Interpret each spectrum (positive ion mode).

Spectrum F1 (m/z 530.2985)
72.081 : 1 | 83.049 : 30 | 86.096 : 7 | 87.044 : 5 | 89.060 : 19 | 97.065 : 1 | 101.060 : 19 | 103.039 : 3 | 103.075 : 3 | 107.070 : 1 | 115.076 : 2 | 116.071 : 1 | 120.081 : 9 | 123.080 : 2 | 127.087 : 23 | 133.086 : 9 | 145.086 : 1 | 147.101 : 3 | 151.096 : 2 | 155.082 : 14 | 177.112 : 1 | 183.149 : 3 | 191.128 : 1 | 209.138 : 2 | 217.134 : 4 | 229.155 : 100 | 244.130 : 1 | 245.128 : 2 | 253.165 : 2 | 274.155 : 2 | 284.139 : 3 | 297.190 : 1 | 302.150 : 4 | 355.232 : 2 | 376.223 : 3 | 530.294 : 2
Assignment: [M+H]+ of C27H39N5O6; a weak lead is CCC(C)C(NC(=O)C1CCCN1C(=O)C(Cc1ccccc1)NC(=O)C1CCCN1C(=O)CN)C(=O)O or something close to it. (p = 0.51). Eluted at 314 s.
Peak assignments: m/z 530.294 C27H40N5O6+ (precursor); m/z 302.150 C16H20N3O3+; m/z 229.155 C11H21N2O3+; m/z 155.082 C7H11N2O2+; m/z 127.087 C6H11N2O+; m/z 120.081 C8H10N+; m/z 101.060 C5H9O2+; m/z 87.044 C4H7O2+; m/z 86.096 C5H12N+; m/z 83.049 C5H7O+

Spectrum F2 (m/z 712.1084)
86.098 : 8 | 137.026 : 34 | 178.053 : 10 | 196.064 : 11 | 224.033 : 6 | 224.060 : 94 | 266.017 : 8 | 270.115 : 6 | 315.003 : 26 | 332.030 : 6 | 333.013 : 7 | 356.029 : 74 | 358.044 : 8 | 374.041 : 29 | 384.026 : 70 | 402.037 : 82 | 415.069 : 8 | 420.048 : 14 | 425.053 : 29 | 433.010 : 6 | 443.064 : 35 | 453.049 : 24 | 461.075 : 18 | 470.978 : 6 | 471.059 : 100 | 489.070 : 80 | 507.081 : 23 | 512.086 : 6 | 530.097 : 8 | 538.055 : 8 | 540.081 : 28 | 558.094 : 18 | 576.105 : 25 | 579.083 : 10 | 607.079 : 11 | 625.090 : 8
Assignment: Ranked ion formulas (unconfirmed): C20H31N3O23P+ 0.12. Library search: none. Eluted at 318 s.

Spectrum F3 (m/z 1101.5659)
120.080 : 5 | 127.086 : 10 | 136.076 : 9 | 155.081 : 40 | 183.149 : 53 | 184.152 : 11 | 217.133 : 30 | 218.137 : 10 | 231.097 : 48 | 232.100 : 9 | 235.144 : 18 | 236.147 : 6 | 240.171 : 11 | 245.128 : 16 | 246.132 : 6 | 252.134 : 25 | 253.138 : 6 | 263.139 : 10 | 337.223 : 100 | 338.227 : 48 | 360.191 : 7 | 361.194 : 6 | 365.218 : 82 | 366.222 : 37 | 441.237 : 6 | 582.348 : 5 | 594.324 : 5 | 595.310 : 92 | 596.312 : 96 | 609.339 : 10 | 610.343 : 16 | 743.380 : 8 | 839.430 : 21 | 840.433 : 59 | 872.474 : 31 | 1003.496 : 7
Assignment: Ion formula probably C55H77N10O14+. (p = 0.59). Eluted at 316 s.
Peak assignments: m/z 1003.496 C54H67N8O11+ (loss of CH10N2O3); m/z 441.237 C21H29N8O3+; m/z 360.191 C19H26N3O4+; m/z 263.139 C14H19N2O3+; m/z 252.134 C12H18N3O3+; m/z 245.128 C14H17N2O2+; m/z 240.171 C12H22N3O2+; m/z 235.144 C13H19N2O2+; m/z 231.097 C9H15N2O5+; m/z 217.133 C13H17N2O+; m/z 183.149 C10H19N2O+; m/z 155.081 C7H11N2O2+; m/z 136.076 C8H10NO+; m/z 127.086 C6H11N2O+; m/z 120.080 C8H10N+

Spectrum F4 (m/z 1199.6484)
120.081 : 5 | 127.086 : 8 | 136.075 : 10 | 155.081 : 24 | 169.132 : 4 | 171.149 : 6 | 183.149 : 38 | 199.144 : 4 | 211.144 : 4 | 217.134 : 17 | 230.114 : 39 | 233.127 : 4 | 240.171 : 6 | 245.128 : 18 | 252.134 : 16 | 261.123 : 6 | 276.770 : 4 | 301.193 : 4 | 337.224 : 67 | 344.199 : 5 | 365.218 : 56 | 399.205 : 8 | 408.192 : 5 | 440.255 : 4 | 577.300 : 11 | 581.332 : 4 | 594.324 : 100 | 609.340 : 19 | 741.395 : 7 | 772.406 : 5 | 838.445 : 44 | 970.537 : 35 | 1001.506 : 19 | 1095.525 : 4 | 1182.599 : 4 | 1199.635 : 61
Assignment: By mass alone: 171.149 C9H19N2O+, 120.081 C8H10N+. No confident formula. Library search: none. Eluted at 314 s.

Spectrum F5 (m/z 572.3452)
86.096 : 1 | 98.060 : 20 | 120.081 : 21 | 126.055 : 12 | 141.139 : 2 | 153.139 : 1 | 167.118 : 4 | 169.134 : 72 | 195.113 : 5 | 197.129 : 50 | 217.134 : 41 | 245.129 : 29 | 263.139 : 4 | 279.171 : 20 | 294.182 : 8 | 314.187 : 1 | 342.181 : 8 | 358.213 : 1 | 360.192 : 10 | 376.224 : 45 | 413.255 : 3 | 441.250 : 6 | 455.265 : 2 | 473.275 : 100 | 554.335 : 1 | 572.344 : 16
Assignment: [M+H]+ of C30H45N5O6; a weak lead is CC(C)CC(NC(=O)C(Cc1ccccc1)NC(=O)C1CCCN1C(=O)C1CCCN1C(=O)C(N)C(C)C)C(=O)O or something close to it. (p = 0.57). Eluted at 317 s.
Ranked candidates for C30H45N5O6 [M+H]+: 0.57 CC(C)CC(NC(=O)C(Cc1ccccc1)NC(=O)C1CCCN1C(=O)C1CCCN1C(=O)C(N)C(C)C)C(=O)O; 0.05 CCC(C)C(NC(=O)C(Cc1ccccc1)NC(=O)C1CCCN1C(=O)C1CCCN1C(=O)C(N)C(C)C)C(=O)O (in silico); 0.38 something else
Peak assignments: m/z 572.344 C30H46N5O6+ (precursor); m/z 473.275 C25H37N4O5+ (loss of C5H9NO); m/z 441.250 C24H33N4O4+; m/z 376.224 C20H30N3O4+; m/z 360.192 C19H26N3O4+; m/z 342.181 C19H24N3O3+; m/z 294.182 C15H24N3O3+; m/z 279.171 C15H23N2O3+; m/z 263.139 C14H19N2O3+; m/z 245.129 C14H17N2O2+; m/z 217.134 C13H17N2O+; m/z 197.129 C10H17N2O2+; m/z 195.113 C10H15N2O2+; m/z 169.134 C9H17N2O+; m/z 126.055 C6H8NO2+; m/z 120.081 C8H10N+; m/z 98.060 C5H8NO+

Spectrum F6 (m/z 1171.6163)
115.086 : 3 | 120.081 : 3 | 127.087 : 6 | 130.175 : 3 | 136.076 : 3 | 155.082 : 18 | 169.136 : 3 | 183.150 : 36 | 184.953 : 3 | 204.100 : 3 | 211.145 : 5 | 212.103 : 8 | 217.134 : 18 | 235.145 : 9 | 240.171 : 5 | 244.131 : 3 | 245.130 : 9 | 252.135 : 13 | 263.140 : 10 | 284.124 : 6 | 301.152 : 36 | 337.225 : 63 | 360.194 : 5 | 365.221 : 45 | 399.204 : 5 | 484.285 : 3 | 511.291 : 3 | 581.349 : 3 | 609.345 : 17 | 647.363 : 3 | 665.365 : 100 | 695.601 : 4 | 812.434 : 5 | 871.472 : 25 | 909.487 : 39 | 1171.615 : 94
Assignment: By mass alone: 155.082 C7H11N2O2+, 127.087 C6H11N2O+. No confident formula. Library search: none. Eluted at 313 s.

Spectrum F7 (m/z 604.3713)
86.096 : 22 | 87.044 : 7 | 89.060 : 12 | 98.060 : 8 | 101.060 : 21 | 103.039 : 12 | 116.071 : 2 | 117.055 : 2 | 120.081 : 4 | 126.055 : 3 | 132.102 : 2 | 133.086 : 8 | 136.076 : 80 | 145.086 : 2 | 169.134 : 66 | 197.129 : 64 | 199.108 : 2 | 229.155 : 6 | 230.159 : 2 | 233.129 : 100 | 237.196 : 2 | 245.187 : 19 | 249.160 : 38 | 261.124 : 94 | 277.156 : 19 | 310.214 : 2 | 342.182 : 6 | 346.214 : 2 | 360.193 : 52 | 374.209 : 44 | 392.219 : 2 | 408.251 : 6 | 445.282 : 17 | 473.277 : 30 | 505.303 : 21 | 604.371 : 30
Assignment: [M+H]+ of C31H49N5O7; a weak lead is CCCC(N)C(=O)N1CCCC1C(=O)NC(Cc1ccc(O)cc1)C(=O)NC(C(=O)NC(CC(C)C)C(=O)O)C(C)CC or something close to it. Class: Polypeptides. (p = 0.52). Eluted at 317 s.
Peak assignments: m/z 604.371 C31H50N5O7+ (precursor); m/z 505.303 C26H41N4O6+ (loss of C5H9NO); m/z 473.277 C25H37N4O5+; m/z 445.282 C24H37N4O4+; m/z 360.193 C19H26N3O4+; m/z 277.156 C15H21N2O3+; m/z 261.124 C14H17N2O3+; m/z 249.160 C14H21N2O2+; m/z 245.187 C12H25N2O3+; m/z 233.129 C13H17N2O2+; m/z 229.155 C11H21N2O3+; m/z 197.129 C10H17N2O2+; m/z 169.134 C9H17N2O+; m/z 136.076 C8H10NO+; m/z 103.039 C4H7O3+; m/z 101.060 C5H9O2+; m/z 98.060 C5H8NO+; m/z 87.044 C4H7O2+; m/z 86.096 C5H12N+

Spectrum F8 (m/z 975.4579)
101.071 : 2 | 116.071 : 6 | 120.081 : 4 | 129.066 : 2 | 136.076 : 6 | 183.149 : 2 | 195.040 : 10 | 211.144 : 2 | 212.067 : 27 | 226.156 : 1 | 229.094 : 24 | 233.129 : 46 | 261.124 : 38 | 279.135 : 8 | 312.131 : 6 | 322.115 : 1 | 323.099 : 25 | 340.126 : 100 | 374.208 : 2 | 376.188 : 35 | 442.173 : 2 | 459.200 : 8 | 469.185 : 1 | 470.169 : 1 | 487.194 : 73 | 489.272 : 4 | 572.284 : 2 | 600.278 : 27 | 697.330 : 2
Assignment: Ion formula probably C47H63N10O13+. (p = 0.60). Eluted at 313 s.
Peak assignments: m/z 261.124 C14H17N2O3+; m/z 233.129 C13H17N2O2+; m/z 212.067 C8H10N3O4+; m/z 195.040 C8H7N2O4+; m/z 136.076 C8H10NO+; m/z 116.071 C5H10NO2+

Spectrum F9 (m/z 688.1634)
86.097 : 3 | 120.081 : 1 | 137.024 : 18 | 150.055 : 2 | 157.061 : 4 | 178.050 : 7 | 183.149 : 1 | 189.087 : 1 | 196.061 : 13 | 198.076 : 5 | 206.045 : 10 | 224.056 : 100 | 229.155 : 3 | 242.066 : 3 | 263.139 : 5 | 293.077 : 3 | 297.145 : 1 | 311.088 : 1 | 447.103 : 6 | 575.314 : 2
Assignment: Likely apo-Enterobactin, O=C(NC(COC(=O)C(COC(=O)C(CO)NC(=O)c1cccc(O)c1O)NC(=O)c1cccc(O)c1O)C(=O)O)c1cccc(O)c1O (C30H29N3O16, [M+H]+). Class: Peptidomimetics. (p = 0.71). Eluted at 314 s.
Ranked candidates for C30H29N3O16 [M+H]+: 0.71 apo-Enterobactin, O=C(NC(COC(=O)C(COC(=O)C(CO)NC(=O)c1cccc(O)c1O)NC(=O)c1cccc(O)c1O)C(=O)O)c1cccc(O)c1O; 0.06 O=C(NC(CO)C(=O)N(C(=O)c1cccc(O)c1O)C(CO)C(=O)N(C(=O)c1cccc(O)c1O)C(CO)C(=O)O)c1cccc(O)c1O; 0.05 O=C(NC(CO)C(=O)OCC(NC(=O)c1cccc(O)c1O)C(=O)OC(=O)C(CO)NC(=O)c1cccc(O)c1O)c1cccc(O)c1O; 0.18 something else
Peak assignments: m/z 447.103 C20H19N2O10+; m/z 263.139 C14H19N2O3+; m/z 224.056 C10H10NO5+; m/z 206.045 C10H8NO4+; m/z 198.076 C9H12NO4+; m/z 196.061 C9H10NO4+; m/z 178.050 C9H8NO3+; m/z 137.024 C7H5O3+

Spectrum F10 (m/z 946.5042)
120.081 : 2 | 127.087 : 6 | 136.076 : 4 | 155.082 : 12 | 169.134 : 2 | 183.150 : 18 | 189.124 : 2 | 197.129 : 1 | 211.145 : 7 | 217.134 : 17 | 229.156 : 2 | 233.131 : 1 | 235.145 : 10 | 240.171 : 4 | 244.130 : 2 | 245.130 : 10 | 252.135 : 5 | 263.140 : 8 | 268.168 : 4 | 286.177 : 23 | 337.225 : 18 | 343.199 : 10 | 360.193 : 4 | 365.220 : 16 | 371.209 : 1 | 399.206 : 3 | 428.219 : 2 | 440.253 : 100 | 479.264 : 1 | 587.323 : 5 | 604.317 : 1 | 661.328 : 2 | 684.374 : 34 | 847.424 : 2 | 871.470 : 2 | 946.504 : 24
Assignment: C48H68N9O11+; most likely C48H67N9O11 as [M+H]+. No structure assigned. (p = 0.82). Eluted at 318 s.
Peak assignments: m/z 946.504 C48H68N9O11+ (precursor); m/z 263.140 C14H19N2O3+; m/z 252.135 C12H18N3O3+; m/z 245.130 C14H17N2O2+; m/z 240.171 C12H22N3O2+; m/z 235.145 C13H19N2O2+; m/z 217.134 C13H17N2O+; m/z 211.145 C11H19N2O2+; m/z 183.150 C10H19N2O+; m/z 155.082 C7H11N2O2+; m/z 136.076 C8H10NO+; m/z 127.087 C6H11N2O+

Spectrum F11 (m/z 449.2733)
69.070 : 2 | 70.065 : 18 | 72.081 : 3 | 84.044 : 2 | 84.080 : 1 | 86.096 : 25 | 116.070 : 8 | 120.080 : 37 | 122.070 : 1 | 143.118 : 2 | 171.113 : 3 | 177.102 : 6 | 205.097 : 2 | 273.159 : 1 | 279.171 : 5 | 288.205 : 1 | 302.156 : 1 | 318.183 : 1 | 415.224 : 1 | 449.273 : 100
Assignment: By mass alone: 171.113 C8H15N2O2+, 143.118 C7H15N2O+, 120.080 C8H10N+, 116.070 C5H10NO2+, 86.096 C5H12N+, 72.081 C4H10N+, 70.065 C4H8N+, 69.070 C5H9+. Commonly read as 120.080 (phenylalanine immonium), 86.096 (leucine or isoleucine immonium), 70.065 (proline immonium), though other structures fit. No confident formula. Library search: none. Eluted at 316 s.

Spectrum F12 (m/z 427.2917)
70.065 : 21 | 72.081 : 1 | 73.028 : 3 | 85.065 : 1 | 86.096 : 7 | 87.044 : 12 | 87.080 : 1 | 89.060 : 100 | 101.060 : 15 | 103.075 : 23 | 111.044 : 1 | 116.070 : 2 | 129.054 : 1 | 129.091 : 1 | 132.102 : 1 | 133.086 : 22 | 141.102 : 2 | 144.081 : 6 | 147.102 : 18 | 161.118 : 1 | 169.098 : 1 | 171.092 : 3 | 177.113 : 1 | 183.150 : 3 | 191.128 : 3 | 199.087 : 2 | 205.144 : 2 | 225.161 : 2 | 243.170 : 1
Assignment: By mass alone: 147.102 C7H15O3+, 144.081 C10H10N+, 103.075 C5H11O2+, 101.060 C5H9O2+, 89.060 C4H9O2+, 87.044 C4H7O2+, 86.096 C5H12N+, 70.065 C4H8N+. Commonly read as 89.060 (polyethylene glycol unit), 70.065 (proline immonium), though other structures fit. Ranked ion formulas (unconfirmed): C21H39N4O5+ 0.21. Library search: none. Eluted at 314 s.

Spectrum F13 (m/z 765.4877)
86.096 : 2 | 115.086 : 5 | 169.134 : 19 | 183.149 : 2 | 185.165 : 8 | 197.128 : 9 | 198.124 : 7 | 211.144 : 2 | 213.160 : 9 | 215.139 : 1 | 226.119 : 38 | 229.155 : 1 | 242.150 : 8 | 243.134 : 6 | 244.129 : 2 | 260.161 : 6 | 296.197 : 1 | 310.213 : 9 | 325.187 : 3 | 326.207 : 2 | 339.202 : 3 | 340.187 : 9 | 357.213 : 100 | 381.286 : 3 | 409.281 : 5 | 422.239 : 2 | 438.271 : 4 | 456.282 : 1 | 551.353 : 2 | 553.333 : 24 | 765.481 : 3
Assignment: C37H65N8O9+; most likely C37H64N8O9 as [M+H]+. No structure assigned. (p = 0.78). Eluted at 312 s.
Peak assignments: m/z 765.481 C37H65N8O9+ (precursor); m/z 553.333 C26H45N6O7+; m/z 340.187 C16H26N3O5+; m/z 310.213 C16H28N3O3+; m/z 260.161 C11H22N3O4+; m/z 243.134 C11H19N2O4+; m/z 242.150 C11H20N3O3+; m/z 226.119 C10H16N3O3+; m/z 213.160 C11H21N2O2+; m/z 198.124 C9H16N3O2+; m/z 197.128 C10H17N2O2+; m/z 185.165 C10H21N2O+; m/z 169.134 C9H17N2O+; m/z 115.086 C5H11N2O+

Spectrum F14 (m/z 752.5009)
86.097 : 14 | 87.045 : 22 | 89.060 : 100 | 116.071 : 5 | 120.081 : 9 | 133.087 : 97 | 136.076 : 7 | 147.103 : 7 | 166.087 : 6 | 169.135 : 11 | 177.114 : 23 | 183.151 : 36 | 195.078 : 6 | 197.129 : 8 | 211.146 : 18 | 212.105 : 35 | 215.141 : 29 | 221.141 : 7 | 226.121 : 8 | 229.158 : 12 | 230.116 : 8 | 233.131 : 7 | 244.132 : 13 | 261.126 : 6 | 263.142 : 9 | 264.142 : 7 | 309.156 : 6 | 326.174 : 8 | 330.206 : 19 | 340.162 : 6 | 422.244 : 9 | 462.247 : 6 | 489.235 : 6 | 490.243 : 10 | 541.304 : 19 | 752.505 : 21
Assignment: Ion formula probably C34H74NO16+. Class: Organooxygen compounds. This scan alone may not settle the call. (p = 0.81). Eluted at 316 s.
Peak assignments: m/z 752.505 C34H74NO16+ (precursor); m/z 330.206 C20H28NO3+; m/z 263.142 C19H19O+; m/z 229.158 C16H21O+; m/z 212.105 C11H16O4+•; m/z 177.114 C11H15NO+•; m/z 147.103 C7H15O3+; m/z 89.060 C4H9O2+; m/z 87.045 C4H7O2+

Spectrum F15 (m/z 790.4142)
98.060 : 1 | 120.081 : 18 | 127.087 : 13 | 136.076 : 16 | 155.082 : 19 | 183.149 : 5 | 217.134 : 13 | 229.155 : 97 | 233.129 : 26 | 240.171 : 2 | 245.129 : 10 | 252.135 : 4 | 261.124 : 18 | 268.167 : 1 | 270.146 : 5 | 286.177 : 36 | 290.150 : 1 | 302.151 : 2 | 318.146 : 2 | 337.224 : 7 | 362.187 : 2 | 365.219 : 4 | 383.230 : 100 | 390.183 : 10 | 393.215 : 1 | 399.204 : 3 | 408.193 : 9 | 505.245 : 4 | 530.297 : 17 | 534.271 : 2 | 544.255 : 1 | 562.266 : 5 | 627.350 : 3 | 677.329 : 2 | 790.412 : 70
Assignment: Likely CCC(C)C(NC(=O)C1CCCN1C(=O)CNC(=O)C1CCCN1C(=O)C(Cc1ccccc1)NC(=O)C1CCCN1C(=O)C(N)Cc1ccc(O)cc1)C(=O)O or a close isomer (C41H55N7O9, [M+H]+). (p = 0.72). Eluted at 316 s.
Ranked candidates for C41H55N7O9 [M+H]+: 0.72 CCC(C)C(NC(=O)C1CCCN1C(=O)CNC(=O)C1CCCN1C(=O)C(Cc1ccccc1)NC(=O)C1CCCN1C(=O)C(N)Cc1ccc(O)cc1)C(=O)O; 0.28 something else
Peak assignments: m/z 790.412 C41H56N7O9+ (precursor); m/z 562.266 C30H36N5O6+; m/z 530.297 C27H40N5O6+; m/z 383.230 C18H31N4O5+; m/z 365.219 C18H29N4O4+; m/z 337.224 C17H29N4O3+; m/z 261.124 C14H17N2O3+; m/z 245.129 C14H17N2O2+; m/z 233.129 C13H17N2O2+; m/z 229.155 C11H21N2O3+; m/z 217.134 C13H17N2O+; m/z 183.149 C10H19N2O+; m/z 155.082 C7H11N2O2+; m/z 136.076 C8H10NO+; m/z 127.087 C6H11N2O+; m/z 120.081 C8H10N+

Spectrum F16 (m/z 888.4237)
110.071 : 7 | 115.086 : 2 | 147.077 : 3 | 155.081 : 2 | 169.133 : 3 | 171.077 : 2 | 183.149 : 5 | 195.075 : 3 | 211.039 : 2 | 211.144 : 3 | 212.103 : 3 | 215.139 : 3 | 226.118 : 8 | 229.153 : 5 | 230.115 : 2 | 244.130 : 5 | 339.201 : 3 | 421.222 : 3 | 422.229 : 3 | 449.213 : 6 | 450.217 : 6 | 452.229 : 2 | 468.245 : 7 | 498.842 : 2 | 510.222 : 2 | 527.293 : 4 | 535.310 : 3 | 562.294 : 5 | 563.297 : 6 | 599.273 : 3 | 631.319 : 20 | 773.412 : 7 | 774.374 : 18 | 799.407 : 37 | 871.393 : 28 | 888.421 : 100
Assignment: By mass alone: 155.081 C7H11N2O2+, 147.077 C5H11N2O3+, 115.086 C5H11N2O+, 110.071 C5H8N3+. Commonly read as 110.071 (histidine immonium), though other structures fit. No confident formula. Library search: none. Eluted at 313 s.

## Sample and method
Source: Escherichia coli
Instrument: Orbitrap ID-X
Preparation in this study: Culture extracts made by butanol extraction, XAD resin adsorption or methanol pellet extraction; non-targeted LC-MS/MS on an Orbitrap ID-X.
Method: Orbitrap ID-X LC-MS/MS
Extract: XAD resin
Dataset: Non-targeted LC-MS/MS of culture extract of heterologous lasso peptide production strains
